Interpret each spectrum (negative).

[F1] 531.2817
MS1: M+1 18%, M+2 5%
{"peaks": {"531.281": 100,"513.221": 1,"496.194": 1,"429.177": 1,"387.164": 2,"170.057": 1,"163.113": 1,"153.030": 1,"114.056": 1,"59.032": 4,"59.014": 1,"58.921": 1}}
Not annotated. Elutes at 3.6 min. Collision energy 30.

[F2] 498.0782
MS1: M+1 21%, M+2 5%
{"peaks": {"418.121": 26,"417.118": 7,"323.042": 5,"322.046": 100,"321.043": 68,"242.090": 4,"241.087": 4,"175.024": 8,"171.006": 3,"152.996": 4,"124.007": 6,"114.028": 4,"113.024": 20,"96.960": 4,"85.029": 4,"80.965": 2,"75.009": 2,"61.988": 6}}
Best ion formula, uncertain: C21H21O12S-. The selected precursor is its M+1 isotope peak. Elutes at 3.6 min. Collision energy 30.

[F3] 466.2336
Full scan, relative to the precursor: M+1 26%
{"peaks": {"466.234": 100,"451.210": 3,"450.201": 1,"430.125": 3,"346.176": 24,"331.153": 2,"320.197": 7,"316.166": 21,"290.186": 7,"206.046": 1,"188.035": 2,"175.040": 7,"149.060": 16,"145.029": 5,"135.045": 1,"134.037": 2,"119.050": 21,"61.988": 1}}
Tentatively COc1cc(C=CC(=O)NCCCNCCCCNC(=O)C=Cc2ccc(O)cc2)ccc1O or a related isomer (C26H33N3O5, [M-H]-). Estimated probability 0.52. Elutes at 3.6 min. Collision energy 30.
Candidates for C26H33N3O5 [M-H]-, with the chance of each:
- COc1cc(C=CC(=O)NCCCNCCCCNC(=O)C=Cc2ccc(O)cc2)ccc1O (6%)
- COc1cc(C=CC(=O)NCCCCNCCCNC(=O)C=Cc2ccc(O)cc2)ccc1O (5%)
- other (89%)
Assigned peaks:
- 466.234 = precursor
- 451.210 = C25H29N3O5-•
- 450.201 = C25H28N3O5- loss of CH4
- 346.176 = C18H24N3O4-
- 320.197 = C17H26N3O3-
- 316.166 = C17H22N3O3-
- 290.186 = C16H24N3O2-
- 206.046 = C10H8NO4-
- 188.035 = C10H6NO3-
- 175.040 = C10H7O3-
- 149.060 = C9H9O2-
- 145.029 = C9H5O2-
- 135.045 = C8H7O2-
- 119.050 = C8H7O-

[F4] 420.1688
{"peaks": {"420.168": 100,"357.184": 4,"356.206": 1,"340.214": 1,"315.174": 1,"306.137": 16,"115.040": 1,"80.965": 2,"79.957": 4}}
Candidate ion formulas, none certain: C18H30NO8S- 0.43. Elutes at 3.6 min. Collision energy 30.

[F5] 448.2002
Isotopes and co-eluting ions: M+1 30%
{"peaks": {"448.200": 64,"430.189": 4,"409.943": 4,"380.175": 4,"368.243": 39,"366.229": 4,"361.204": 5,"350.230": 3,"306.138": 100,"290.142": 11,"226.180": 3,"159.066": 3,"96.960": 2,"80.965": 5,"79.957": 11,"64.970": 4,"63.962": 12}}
Losses from the precursor: SO3 to 368.243. Candidate ion formulas, none certain: C20H34NO8S- 0.47. Elutes at 3.7 min. Collision energy 30.

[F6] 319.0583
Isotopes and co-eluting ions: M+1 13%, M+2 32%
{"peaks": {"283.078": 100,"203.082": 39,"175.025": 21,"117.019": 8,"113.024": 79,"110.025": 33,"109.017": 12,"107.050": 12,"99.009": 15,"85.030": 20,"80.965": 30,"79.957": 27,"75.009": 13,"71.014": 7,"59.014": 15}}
Best ion formula, uncertain: C13H16ClO7-. Much of the strong signal is not assigned to this ion. Elutes at 3.7 min. Collision energy 30.

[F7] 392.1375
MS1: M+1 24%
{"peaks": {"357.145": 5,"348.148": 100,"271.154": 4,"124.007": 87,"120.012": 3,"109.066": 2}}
Best ion formula, uncertain: C16H26NO8S-. Estimated probability 0.64. Elutes at 3.7 min. Collision energy 30.
Assigned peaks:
- 348.148 = C15H26NO6S- loss of CO2
- 124.007 = C2H6NO3S-

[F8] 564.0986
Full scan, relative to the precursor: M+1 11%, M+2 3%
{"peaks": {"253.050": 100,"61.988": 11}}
Candidate ion formulas, none certain: C16H28N3O15P2- 0.78. Elutes at 3.7 min. Collision energy 30.

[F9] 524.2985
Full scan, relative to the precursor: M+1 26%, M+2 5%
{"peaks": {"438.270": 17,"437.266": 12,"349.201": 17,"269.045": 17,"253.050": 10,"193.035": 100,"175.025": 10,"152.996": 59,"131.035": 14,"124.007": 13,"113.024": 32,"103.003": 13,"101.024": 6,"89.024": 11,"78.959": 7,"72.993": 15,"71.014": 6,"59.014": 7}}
Ion formula C24H47NO9P-; adduct and structure open. Likely class: Glycerophospholipids. Estimated probability 0.97. Elutes at 3.7 min. Collision energy 30.
Assigned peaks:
- 437.266 = C21H42O7P- loss of C3H5NO2
- 175.025 = C6H7O6-
- 152.996 = C3H6O5P-
- 131.035 = C5H7O4-
- 113.024 = C5H5O3-
- 103.003 = C3H3O4-
- 101.024 = C4H5O3-
- 89.024 = C3H5O3-
- 78.959 = O3P-
- 72.993 = C2HO3-
- 71.014 = C3H3O2-
- 59.014 = C2H3O2-

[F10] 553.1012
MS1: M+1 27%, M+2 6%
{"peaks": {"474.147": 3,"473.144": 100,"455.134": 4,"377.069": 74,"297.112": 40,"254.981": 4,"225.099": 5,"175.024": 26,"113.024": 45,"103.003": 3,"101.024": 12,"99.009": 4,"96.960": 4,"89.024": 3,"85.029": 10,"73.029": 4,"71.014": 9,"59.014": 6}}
Best ion formula, uncertain: C24H25O13S-. Estimated probability 0.81. Elutes at 3.7 min. Collision energy 30.
Assigned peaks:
- 473.144 = C24H25O10- loss of SO3
- 455.134 = C24H23O9- loss of H2O4S
- 377.069 = C18H17O7S-
- 297.112 = C18H17O4-
- 254.981 = C6H7O9S-
- 175.024 = C6H7O6-
- 113.024 = C5H5O3-
- 101.024 = C4H5O3-
- 96.960 = HO4S-
- 85.029 = C4H5O2-
- 71.014 = C3H3O2-
- 59.014 = C2H3O2-

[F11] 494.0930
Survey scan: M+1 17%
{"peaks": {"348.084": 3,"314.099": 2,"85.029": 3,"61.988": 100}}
Candidate ion formulas, none certain: C22H24NO8S2- 0.17. Elutes at 3.7 min. Collision energy 30.

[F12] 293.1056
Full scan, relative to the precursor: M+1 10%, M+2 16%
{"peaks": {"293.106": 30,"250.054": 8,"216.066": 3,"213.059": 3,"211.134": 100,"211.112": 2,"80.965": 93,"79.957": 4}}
Best ion formula, uncertain: C12H21O6S-. Estimated probability 0.84. Elutes at 3.7 min. Collision energy 30.
Assigned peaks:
- 293.106 = precursor
- 211.134 = C12H19O3- loss of H2O3S
- 80.965 = HO3S-

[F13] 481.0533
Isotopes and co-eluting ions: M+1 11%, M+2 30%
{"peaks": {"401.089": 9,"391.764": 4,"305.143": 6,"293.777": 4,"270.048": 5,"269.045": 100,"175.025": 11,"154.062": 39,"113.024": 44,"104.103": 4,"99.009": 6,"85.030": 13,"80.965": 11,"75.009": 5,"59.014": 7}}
Tentatively apigenin-7-O-glucuronide, O=C(O)C1OC(Oc2cc(O)c3c(=O)cc(-c4ccc(O)cc4)oc3c2)C(O)C(O)C1O or a related isomer (C21H18O11, [M+Cl]-). Estimated probability 0.60. Elutes at 3.8 min. Collision energy 30.
Candidates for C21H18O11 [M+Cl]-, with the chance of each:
- baicalin, O=C(O)C1OC(Oc2cc3oc(-c4ccccc4)cc(=O)c3c(O)c2O)C(O)C(O)C1O (29%)
- Norwogonin 7-glucuronide, O=C(O)C1OC(Oc2cc(O)c3c(=O)cc(-c4ccccc4)oc3c2O)C(O)C(O)C1O (6%)
- apigenin-7-O-glucuronide, O=C(O)C1OC(Oc2cc(O)c3c(=O)cc(-c4ccc(O)cc4)oc3c2)C(O)C(O)C1O (5%)
- other (60%)
Assigned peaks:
- 269.045 = C15H9O5-
- 175.025 = C6H7O6-
- 113.024 = C5H5O3-
- 99.009 = C4H3O3-
- 85.030 = C4H5O2-
- 75.009 = C2H3O3-
- 59.014 = C2H3O2-

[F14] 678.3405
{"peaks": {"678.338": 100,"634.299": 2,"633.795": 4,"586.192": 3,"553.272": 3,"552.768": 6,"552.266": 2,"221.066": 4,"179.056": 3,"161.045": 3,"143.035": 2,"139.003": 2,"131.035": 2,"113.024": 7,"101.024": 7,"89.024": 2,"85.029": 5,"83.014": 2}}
Unknown. The spectrum may be mixed. Elutes at 3.8 min. Collision energy 30.

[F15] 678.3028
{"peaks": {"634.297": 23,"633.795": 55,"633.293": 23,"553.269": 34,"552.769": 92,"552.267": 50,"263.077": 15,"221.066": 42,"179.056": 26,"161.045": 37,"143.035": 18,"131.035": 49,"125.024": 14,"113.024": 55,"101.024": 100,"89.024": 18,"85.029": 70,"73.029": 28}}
Unassigned. The spectrum may be mixed. Elutes at 3.8 min. Collision energy 30.

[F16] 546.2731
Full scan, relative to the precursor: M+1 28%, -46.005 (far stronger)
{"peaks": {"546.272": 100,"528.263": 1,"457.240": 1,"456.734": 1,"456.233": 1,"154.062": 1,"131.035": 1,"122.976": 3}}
Best ion formula, uncertain: C26H44NO9S-. This ion alone may not settle the call. Estimated probability 0.66. Elutes at 3.8 min. Collision energy 30.
Assigned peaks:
- 546.272 = precursor
- 528.263 = C26H42NO8S- loss of H2O
- 131.035 = C5H7O4-
- 122.976 = C2H3O4S-

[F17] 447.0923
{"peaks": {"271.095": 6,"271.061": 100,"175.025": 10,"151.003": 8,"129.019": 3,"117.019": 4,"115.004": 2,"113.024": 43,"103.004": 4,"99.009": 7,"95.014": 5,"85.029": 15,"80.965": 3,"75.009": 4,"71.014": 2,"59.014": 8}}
Tentatively O=C1CC(c2ccc(O)cc2)Oc2cc(OC3OC(C(=O)O)C(O)C(O)C3O)cc(O)c21 or a related isomer (C21H20O11, [M-H]-). Likely class: Flavonoids. Estimated probability 0.53. Elutes at 3.9 min. Collision energy 30.
Candidates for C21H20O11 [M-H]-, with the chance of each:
- O=C1CC(c2ccc(O)cc2)Oc2cc(OC3OC(C(=O)O)C(O)C(O)C3O)cc(O)c21 (53%)
- Naringenin 4'-O-glucuronide, O=C1CC(c2ccc(OC3OC(C(=O)O)C(O)C(O)C3O)cc2)Oc2cc(O)cc(O)c21 (15%)
- other (32%)
Assigned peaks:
- 271.061 = C15H11O5-
- 175.025 = C6H7O6-
- 113.024 = C5H5O3-
- 103.004 = C3H3O4-
- 99.009 = C4H3O3-
- 95.014 = C5H3O2-
- 85.029 = C4H5O2-
- 59.014 = C2H3O2-

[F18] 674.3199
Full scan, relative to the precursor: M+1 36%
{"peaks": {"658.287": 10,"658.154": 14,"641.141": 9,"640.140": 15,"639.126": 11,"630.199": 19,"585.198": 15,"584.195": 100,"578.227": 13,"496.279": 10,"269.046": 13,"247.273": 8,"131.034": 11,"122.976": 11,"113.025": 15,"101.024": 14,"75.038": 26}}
Unassigned. Elutes at 3.9 min. Collision energy 30.

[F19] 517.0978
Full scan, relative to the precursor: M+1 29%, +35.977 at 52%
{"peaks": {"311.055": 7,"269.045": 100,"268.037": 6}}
Likely O=C(O)CC(=O)OCC1OC(Oc2cc(O)c3c(=O)cc(-c4ccc(O)cc4)oc3c2)C(O)C(O)C1O or a close isomer (C24H22O13, [M-H]-). Estimated probability 0.87. Elutes at 3.9 min. Collision energy 30.
Assigned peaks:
- 311.055 = C17H11O6-
- 269.045 = C15H9O5-

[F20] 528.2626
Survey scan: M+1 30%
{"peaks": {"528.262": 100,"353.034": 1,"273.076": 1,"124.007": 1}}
Best ion formula, uncertain: C26H42NO8S-. A better scan would help confirm this. Estimated probability 0.82. Elutes at 3.9 min. Collision energy 30.
Candidates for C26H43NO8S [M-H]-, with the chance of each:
- CC(C=CC(=O)NCCS(=O)(=O)O)C1CCC2C3C(O)C(O)C4CC(O)CCC4(C)C3CC(O)C12C (19%)
- CC(CCC(=O)NCCS(=O)(=O)O)C1CCC2C3C(O)C(O)C4CC(=O)CCC4(C)C3CC(O)C12C (3%)
- other (78%)
Assigned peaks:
- 528.262 = precursor
- 273.076 = C15H13O5-
- 124.007 = C2H6NO3S-

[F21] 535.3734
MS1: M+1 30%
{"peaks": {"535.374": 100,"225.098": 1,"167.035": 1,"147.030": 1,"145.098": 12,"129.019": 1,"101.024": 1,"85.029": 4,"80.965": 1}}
Ion C30H51N2O6-, likely [M-H]- of C30H52N2O6; structure open. A better scan would help confirm this. Estimated probability 0.71. Elutes at 3.9 min. Collision energy 30.
Candidates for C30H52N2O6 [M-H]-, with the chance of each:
- CC(CCC(=O)NCCCCC(N)C(=O)O)C1CCC2C3C(O)CC4CC(O)CCC4(C)C3CC(O)C12C (in silico) (9%)
- Lys-CA, CC(CCC(=O)NC(CCCCN)C(=O)O)C1CCC2C3C(O)CC4CC(O)CCC4(C)C3CC(O)C12C (8%)
- other (83%)
Assigned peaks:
- 535.374 = precursor
- 167.035 = C8H7O4-
- 147.030 = C5H7O5-
- 145.098 = C6H13N2O2-
- 129.019 = C5H5O4-
- 101.024 = C4H5O3-
- 85.029 = C4H5O2-

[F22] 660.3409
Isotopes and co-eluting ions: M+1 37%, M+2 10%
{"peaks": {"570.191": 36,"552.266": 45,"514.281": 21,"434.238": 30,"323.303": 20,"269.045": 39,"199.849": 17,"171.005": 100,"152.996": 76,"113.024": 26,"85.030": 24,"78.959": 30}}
Not annotated. Elutes at 3.9 min. Collision energy 30.

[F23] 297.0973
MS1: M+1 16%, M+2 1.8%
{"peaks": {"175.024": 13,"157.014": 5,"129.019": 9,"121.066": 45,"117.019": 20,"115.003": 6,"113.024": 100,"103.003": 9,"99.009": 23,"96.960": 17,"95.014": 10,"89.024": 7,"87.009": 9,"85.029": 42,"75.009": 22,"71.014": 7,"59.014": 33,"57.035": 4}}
Tentatively Cc1ccc(OC2OC(C(=O)O)C(O)C(O)C2O)cc1C or a related isomer (C14H18O7, [M-H]-). Likely class: Organooxygen compounds. Estimated probability 0.51. Elutes at 3.9 min. Collision energy 30.
Assigned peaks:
- 175.024 = C6H7O6-
- 157.014 = C6H5O5-
- 129.019 = C5H5O4-
- 121.066 = C8H9O-
- 117.019 = C4H5O4-
- 115.003 = C4H3O4-
- 113.024 = C5H5O3-
- 103.003 = C3H3O4-
- 99.009 = C4H3O3-
- 95.014 = C5H3O2-
- 89.024 = C3H5O3-
- 87.009 = C3H3O3-
- 85.029 = C4H5O2-
- 75.009 = C2H3O3-
- 71.014 = C3H3O2-
- 59.014 = C2H3O2-

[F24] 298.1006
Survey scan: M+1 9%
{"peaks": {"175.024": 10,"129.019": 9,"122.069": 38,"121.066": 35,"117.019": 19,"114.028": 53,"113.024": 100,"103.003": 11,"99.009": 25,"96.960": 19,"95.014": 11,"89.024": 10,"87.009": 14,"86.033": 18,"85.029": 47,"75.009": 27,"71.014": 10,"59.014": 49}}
Tentatively Cc1ccc(OC2OC(C(=O)O)C(O)C(O)C2O)cc1C or a related isomer (C14H18O7, [M-H]-). Likely class: Organooxygen compounds. The selected precursor is its M+1 isotope peak. Estimated probability 0.51. Elutes at 3.9 min. Collision energy 30.

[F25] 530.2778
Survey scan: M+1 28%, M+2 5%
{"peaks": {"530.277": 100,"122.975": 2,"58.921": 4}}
Ion C26H44NO8S-, likely [M-H]- of C26H45NO8S; structure open. Elutes at 3.9 min. Collision energy 30.

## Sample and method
Organism: Mus musculus
MS platform: Thermo Orbitrap Exploris 120
Strain: C57BL/6J
Time: 8 weeks
Dose: 24 mg/kg
Treatment: sodium fluoride (gavage)
Material: ileal contents
Extract: 80% methanol-water
Study: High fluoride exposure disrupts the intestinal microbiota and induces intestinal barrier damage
